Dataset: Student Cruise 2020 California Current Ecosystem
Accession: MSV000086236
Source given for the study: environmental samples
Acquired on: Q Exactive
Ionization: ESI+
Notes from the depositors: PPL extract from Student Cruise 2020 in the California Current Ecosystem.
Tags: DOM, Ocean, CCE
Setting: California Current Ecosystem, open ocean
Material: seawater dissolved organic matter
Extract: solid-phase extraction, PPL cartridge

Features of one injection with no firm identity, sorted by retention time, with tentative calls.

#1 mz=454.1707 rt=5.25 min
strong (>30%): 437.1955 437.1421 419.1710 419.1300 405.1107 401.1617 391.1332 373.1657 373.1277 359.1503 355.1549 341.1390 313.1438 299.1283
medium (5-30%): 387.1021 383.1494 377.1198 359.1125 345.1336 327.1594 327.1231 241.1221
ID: C21H28NO10+; most likely C21H24O10 as [M+NH4]+. No structure assigned.

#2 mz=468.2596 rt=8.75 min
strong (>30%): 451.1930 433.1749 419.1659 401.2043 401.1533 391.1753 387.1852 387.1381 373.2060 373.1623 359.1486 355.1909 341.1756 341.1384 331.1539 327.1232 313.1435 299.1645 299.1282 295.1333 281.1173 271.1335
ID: C24H38NO8+; most likely C24H34O8 as [M+NH4]+. No structure assigned. Some main peaks are unassigned, so the spectrum may be mixed.

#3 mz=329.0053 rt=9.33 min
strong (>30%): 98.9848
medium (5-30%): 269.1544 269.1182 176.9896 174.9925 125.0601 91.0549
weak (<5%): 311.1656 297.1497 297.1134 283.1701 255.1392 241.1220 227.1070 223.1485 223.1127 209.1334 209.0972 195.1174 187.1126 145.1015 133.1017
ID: Tentative formulas, best first: C12H10O9P+ 0.28. Low-mass fragments fit 125.0601 C7H9O2+, 91.0549 C7H7+.

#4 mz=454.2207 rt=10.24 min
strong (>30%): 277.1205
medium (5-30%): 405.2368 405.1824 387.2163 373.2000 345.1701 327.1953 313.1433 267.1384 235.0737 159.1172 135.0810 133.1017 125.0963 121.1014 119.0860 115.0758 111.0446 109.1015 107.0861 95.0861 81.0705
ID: Low-mass fragments fit 159.1172 C12H15+, 135.0810 C9H11O+, 133.1017 C10H13+, 125.0963 C8H13O+, 121.1014 C9H13+, 119.0860 C9H11+, 115.0758 C6H11O2+, 111.0446 C6H7O2+, 109.1015 C8H13+, 107.0861 C8H11+, 95.0861 C7H11+, 81.0705 C6H9+.

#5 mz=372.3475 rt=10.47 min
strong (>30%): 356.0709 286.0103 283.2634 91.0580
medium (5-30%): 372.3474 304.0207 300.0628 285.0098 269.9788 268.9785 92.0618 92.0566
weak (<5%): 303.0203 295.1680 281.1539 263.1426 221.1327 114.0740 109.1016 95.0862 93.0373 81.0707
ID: Ion formula probably C22H46NO3+. The call may need more than this one scan. Some main peaks are unassigned, so the spectrum may be mixed.

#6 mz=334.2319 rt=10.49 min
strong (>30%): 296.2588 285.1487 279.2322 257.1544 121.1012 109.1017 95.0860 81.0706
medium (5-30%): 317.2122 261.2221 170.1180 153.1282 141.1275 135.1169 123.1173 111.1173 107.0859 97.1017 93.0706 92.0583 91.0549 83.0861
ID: Low-mass fragments fit 141.1275 C9H17O+, 135.1169 C10H15+, 123.1173 C9H15+, 121.1012 C9H13+, 111.1173 C8H15+, 109.1017 C8H13+, 107.0859 C8H11+, 97.1017 C7H13+, 95.0860 C7H11+, 93.0706 C7H9+, 91.0549 C7H7+, 83.0861 C6H11+, 81.0706 C6H9+. Often a marker: 91.0549 (benzyl or tropylium); isomers are possible.

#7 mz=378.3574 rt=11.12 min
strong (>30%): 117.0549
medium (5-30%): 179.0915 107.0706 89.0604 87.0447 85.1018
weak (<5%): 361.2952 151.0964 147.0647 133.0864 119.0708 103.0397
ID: Low-mass fragments fit 117.0549 C5H9O3+, 107.0706 C4H11O3+, 89.0604 C4H9O2+, 87.0447 C4H7O2+, 85.1018 C6H13+.

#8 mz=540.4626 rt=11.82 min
strong (>30%): 312.2533 298.2378 [C17H32NO3+] 76.0400 [C2H6NO2+]
medium (5-30%): 330.2650 [C18H36NO4+] 316.2482 237.2213 [C16H29O+] 223.2060 [C15H27O+] 219.2101 205.1959 [C15H25+] 149.1330 [C11H17+] 135.1169 [C10H15+] 123.1171 [C9H15+] 121.1015 [C9H13+] 111.1172 [C8H15+] 109.1016 [C8H13+] 107.0861 [C8H11+] 97.1017 [C7H13+] 95.0859 [C7H11+] 93.0703 [C7H9+] 83.0863 [C6H11+] 81.0704 [C6H9+] 79.0549 [C6H7+]
ID: [M+H]+ of C32H61NO5; a weak lead is CC(C)CCCCCCCCCCCC(=O)OC(CCCCCCCCCC(C)C)CC(=O)NCC(=O)O or something close to it.
Ranked candidates for C32H61NO5 [M+H]+: 26% CC(C)CCCCCCCCCCCC(=O)OC(CCCCCCCCCC(C)C)CC(=O)NCC(=O)O; 6% 2-(8-pentadecanoyloxypentadecanoylamino)acetic acid, CCCCCCCCCCCCCCC(=O)OC(CCCCCCC)CCCCCCC(=O)NCC(=O)O; 4% CC(C)CCCCCCCCCCC(=O)OC(CCCCCCCCCCC(C)C)CC(=O)NCC(=O)O; 64% something else
